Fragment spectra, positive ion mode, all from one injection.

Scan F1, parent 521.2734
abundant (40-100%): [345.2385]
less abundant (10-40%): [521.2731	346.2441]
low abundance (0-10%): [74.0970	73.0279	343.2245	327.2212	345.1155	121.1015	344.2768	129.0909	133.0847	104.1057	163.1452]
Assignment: Tentative composition C26H42NaO9+. Confidence 0.56. Retention time: 10.1 min.
Assigned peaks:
345.2385 = C20H34NaO3+
521.2731 = C26H42NaO9+ precursor

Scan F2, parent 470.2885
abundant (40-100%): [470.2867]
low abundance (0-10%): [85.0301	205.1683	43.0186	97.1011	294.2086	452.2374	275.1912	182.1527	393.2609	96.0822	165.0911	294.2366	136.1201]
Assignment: Tentative composition C26H41NNaO5+. This ion alone may not settle the call. Retention time: 10.2 min.

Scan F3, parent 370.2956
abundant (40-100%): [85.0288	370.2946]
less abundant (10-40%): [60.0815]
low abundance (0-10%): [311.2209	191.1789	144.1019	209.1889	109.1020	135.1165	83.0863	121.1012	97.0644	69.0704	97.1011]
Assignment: Ion C21H40NO4+, likely [M]+ of C21H40NO4; structure open. Confidence 0.89. Retention time: 10.2 min.
Assigned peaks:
60.0815 = C3H10N+
85.0288 = C4H5O2+
191.1789 = C14H23+
311.2209 = C18H31O4+
370.2946 = C21H40NO4+ precursor

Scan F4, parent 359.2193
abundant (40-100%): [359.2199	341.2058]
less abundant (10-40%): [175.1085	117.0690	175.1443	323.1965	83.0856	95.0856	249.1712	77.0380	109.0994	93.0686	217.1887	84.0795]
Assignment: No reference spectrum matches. Candidate ion formulas, none certain: C17H31N2O6+ (78% of fragment height). Losses from the precursor: 2 H2O to 323.1965. Fragments with one fitting formula: 117.0690 C9H9+, 95.0856 C7H11+, 83.0856 C6H11+, 77.0380 C6H5+. Retention time: 10.4 min.

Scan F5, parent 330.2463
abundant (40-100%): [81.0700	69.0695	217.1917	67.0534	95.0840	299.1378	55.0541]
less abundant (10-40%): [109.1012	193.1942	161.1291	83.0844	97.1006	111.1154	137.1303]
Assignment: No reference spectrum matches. No confident formula. Fragments with one fitting formula: 109.1012 C8H13+, 97.1006 C7H13+, 81.0700 C6H9+, 69.0695 C5H9+, 67.0534 C5H7+, 55.0541 C4H7+. Retention time: 10.5 min.

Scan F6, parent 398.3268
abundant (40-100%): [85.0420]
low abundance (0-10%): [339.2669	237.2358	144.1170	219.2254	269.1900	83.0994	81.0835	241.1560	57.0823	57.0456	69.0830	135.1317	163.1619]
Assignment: The ion is C23H44NO4+. This scan alone may not settle the call. Some main peaks are unassigned, so the spectrum may be mixed. Retention time: 10.7 min.

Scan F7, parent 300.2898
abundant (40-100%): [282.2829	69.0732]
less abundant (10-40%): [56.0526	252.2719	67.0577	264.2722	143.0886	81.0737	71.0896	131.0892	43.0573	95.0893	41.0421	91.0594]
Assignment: The ion is C18H38NO2+. Some main peaks are unassigned, so the spectrum may be mixed. Retention time: 10.7 min.

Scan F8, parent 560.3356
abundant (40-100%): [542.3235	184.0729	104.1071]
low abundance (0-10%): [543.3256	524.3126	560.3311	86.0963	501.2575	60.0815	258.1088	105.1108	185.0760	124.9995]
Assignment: Probably LPC 20:4;O, C28H50NO8P, as [M+H]+. Confidence 0.81. Retention time: 10.8 min.
Assigned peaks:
86.0963 = C5H12N+
104.1071 = C5H14NO+
184.0729 = C5H15NO4P+
524.3126 = C28H47NO6P+
542.3235 = C28H49NO7P+
560.3311 = C28H51NO8P+ precursor

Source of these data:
Organism: Homo sapiens
Mass spectrometer: 6545 Q-TOF LC/MS
Dataset: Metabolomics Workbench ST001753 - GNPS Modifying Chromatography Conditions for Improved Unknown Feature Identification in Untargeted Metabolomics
